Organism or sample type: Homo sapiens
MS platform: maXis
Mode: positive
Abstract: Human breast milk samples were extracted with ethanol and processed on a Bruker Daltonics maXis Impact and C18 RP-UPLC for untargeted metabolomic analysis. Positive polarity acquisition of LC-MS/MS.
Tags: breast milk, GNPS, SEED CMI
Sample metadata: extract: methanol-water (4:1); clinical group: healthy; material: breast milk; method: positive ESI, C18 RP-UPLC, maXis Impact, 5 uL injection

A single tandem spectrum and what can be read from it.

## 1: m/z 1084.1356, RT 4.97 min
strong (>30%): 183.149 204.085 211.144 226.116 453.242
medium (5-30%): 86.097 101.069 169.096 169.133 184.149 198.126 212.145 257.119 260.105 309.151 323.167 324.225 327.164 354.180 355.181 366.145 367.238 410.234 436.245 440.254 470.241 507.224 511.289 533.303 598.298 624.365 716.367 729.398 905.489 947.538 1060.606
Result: Small ions: 169.133 C9H17N2O+.
